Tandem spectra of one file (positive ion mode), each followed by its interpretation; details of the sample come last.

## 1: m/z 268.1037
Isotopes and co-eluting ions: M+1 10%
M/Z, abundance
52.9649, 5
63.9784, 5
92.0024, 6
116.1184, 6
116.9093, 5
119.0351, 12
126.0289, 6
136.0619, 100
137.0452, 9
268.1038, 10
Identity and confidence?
[M+H]+ of C10H13N5O4, probably Adenosine, Nc1ncnc2c1ncn2C1OC(CO)C(O)C1O. Likely class: Purine nucleosides. Observed at 31.5 min. Energy setting: 53.
Chance of each structure for C10H13N5O4 [M+H]+: Adenosine, Nc1ncnc2c1ncn2C1OC(CO)C(O)C1O 0.83; none of these 0.17
Peak formulas, by exact mass: 119.0351 C5H3N4+; 136.0619 C5H6N5+ protonated adenine; 137.0452 C5H5N4O+; 268.1038 C10H14N5O4+ (precursor)

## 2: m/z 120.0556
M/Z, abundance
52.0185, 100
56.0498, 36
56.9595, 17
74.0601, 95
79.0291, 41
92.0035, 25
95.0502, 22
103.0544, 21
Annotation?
The ion is C6H6N3+. A better scan would help confirm this. The spectrum may be mixed. Observed at 31.5 min. Energy setting: 53.

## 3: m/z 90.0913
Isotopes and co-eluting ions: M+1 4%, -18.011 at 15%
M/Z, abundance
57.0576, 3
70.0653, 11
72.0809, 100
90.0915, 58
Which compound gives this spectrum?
[M+H]+ of C4H11NO, probably Dimethylethanolamine, CN(C)CCO. Observed at 31.5 min. Energy setting: 53.
Chance of each structure for C4H11NO [M+H]+: Dimethylethanolamine, CN(C)CCO 0.77; none of these 0.23
Peak formulas, by exact mass: 72.0809 C4H10N+ (loss of H2O); 90.0915 C4H12NO+ (precursor)

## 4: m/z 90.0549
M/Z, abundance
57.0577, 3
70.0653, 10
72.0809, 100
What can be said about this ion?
The ion is C3H8NO2+. Much of the strong signal is not assigned to this ion. The spectrum may be mixed. Observed at 31.6 min. Energy setting: 53.

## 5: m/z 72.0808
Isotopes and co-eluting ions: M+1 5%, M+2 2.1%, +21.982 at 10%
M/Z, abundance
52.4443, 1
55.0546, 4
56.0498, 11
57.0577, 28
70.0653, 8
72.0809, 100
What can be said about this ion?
The ion is C4H10N+. Observed at 31.6 min. Energy setting: 53.
Peak formulas, by exact mass: 55.0546 C4H7+ (loss of NH3); 56.0498 C3H6N+ (loss of CH4); 72.0809 C4H10N+ (precursor)

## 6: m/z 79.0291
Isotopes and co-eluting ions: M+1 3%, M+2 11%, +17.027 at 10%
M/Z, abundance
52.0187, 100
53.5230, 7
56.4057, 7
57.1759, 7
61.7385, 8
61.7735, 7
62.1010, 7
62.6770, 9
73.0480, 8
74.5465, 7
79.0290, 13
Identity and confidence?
Likely formula C4H2N2 ([M+H]+, ion C4H3N2+). A better scan would help confirm this. Observed at 31.6 min. Energy setting: 53.
Chance of each structure for C4H2N2 [M+H]+: fumaronitrile, N#CC=CC#N 0.10; none of these 0.90
Peak formulas, by exact mass: 52.0187 C3H2N+ (loss of HCN); 79.0290 C4H3N2+ (precursor)

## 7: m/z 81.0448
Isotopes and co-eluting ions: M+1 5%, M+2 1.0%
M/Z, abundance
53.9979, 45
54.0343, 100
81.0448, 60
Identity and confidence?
Likely formula C4H4N2 ([M+H]+, ion C4H5N2+). Observed at 31.6 min. Energy setting: 53.
Chance of each structure for C4H4N2 [M+H]+: Pyrimidine, c1cncnc1 0.29; Pyridazine, c1ccnnc1 0.07; Pyrazine, c1cnccn1 0.07; none of these 0.57
Peak formulas, by exact mass: 54.0343 C3H4N+ (loss of HCN); 81.0448 C4H5N2+ (precursor)

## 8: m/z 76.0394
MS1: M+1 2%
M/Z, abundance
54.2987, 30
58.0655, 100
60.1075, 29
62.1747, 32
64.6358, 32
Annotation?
The ion is C2H6NO2+. A better scan would help confirm this. Much of the strong signal is not assigned to this ion. Observed at 31.6 min. Energy setting: 53.

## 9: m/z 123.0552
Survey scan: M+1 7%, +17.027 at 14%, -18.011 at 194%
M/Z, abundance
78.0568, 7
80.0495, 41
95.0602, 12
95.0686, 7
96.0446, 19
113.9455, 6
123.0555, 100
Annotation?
Tentatively Nicotinamide, NC(=O)c1cccnc1 (C6H6N2O, [M+H]+). Likely class: Pyridines and derivatives. Observed at 31.6 min. Energy setting: 53.
Chance of each structure for C6H6N2O [M+H]+: Nicotinamide, NC(=O)c1cccnc1 0.68; Isonicotinamide, NC(=O)c1ccncc1 0.04; none of these 0.28
Peak formulas, by exact mass: 80.0495 C5H6N+ (loss of HNCO); 95.0602 C5H7N2+ (loss of CO); 96.0446 C5H6NO+ (loss of HCN); 123.0555 C6H7N2O+ (precursor)

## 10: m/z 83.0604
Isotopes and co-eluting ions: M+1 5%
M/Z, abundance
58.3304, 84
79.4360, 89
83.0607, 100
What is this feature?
The ion is C4H7N2+. A better scan would help confirm this. Much of the strong signal is not assigned to this ion. Observed at 31.7 min. Energy setting: 53.

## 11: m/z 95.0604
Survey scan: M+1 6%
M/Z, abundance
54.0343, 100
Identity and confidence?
The ion is C5H7N2+. Observed at 31.7 min. Energy setting: 53.
Peak formulas, by exact mass: 54.0343 C3H4N+ (loss of C2H3N)

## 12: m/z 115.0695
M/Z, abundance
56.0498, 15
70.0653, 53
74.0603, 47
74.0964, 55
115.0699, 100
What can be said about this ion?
The ion is C4H8N3O+. The selected precursor is its M+1 isotope peak. Observed at 31.7 min. Energy setting: 53.

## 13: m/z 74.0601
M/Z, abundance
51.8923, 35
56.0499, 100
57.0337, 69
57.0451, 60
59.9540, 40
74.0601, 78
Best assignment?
Likely formula C3H7NO ([M+H]+, ion C3H8NO+). The spectrum may be mixed. Observed at 31.7 min. Energy setting: 53.
Chance of each structure for C3H7NO [M+H]+: Aminoacetone, CC(=O)CN 0.30; none of these 0.70
Peak formulas, by exact mass: 56.0499 C3H6N+ (loss of H2O); 57.0337 C3H5O+ (loss of NH3); 74.0601 C3H8NO+ (precursor)

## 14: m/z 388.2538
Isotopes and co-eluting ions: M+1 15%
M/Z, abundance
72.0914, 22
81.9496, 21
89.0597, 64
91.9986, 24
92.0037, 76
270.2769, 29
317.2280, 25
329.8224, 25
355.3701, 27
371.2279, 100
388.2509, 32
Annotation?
Ion formula probably C16H38NO9+. A better scan would help confirm this. Observed at 31.7 min. Energy setting: 53.

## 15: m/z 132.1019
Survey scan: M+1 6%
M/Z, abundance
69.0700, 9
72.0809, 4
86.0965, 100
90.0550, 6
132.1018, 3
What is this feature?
Tentatively Leucine, CC(C)CC(N)C(=O)O or a related isomer (C6H13NO2, [M+H]+). Likely class: Carboxylic acids and derivatives. Observed at 31.7 min. Energy setting: 53.
Chance of each structure for C6H13NO2 [M+H]+: Leucine, CC(C)CC(N)C(=O)O 0.27; Isoleucine, CCC(C)C(N)C(=O)O 0.09; none of these 0.64
Peak formulas, by exact mass: 69.0700 C5H9+ (loss of CH5NO2); 86.0965 C5H12N+ (loss of CH2O2); 90.0550 C3H8NO2+ (loss of C3H6); 132.1018 C6H14NO2+ (precursor)

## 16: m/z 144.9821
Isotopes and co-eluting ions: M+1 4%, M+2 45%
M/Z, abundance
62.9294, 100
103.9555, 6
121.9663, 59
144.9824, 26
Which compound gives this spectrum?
Reads as inorganic or metal-containing ion. Observed at 31.7 min. Energy setting: 53.

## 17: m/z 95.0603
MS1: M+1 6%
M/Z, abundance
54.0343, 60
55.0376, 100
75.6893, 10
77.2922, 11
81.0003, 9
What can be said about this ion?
Ion formula probably C5H7N2+. Much of the strong signal is not assigned to this ion. Observed at 31.7 min. Energy setting: 53.

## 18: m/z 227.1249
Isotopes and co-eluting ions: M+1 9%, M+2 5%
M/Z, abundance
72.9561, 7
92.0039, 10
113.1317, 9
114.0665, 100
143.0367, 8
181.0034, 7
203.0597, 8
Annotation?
The ion is C8H15N6O2+. A better scan would help confirm this. Observed at 31.7 min. Energy setting: 53.
Peak formulas, by exact mass: 114.0665 C4H8N3O+

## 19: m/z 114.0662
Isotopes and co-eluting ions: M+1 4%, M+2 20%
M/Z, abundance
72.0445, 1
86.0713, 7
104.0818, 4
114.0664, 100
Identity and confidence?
[M+H]+ of C4H7N3O, probably Creatinine, CN1CC(=O)NC1=N. Observed at 31.8 min. Energy setting: 53.
Chance of each structure: Creatinine, CN1CC(=O)NC1=N as [M+H]+ 0.71; Creatine, CN(CC(=O)O)C(=N)N as [M+H-H2O]+ 0.05; none of these 0.24
Peak formulas, by exact mass: 72.0445 C3H6NO+ (loss of CH2N2); 86.0713 C3H8N3+ (loss of CO); 114.0664 C4H8N3O+ (precursor)

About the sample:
Acquired on: Thermo Q Exactive Orbitrap
Run type: pooled QC
Run details: material: Duodenum; chromatography: HILIC; Merck SeQuant ZIC-HILIC (150 x 2.1 mm, 5 µm); treatment group: Quality Control; sample source: Quality Control
Project: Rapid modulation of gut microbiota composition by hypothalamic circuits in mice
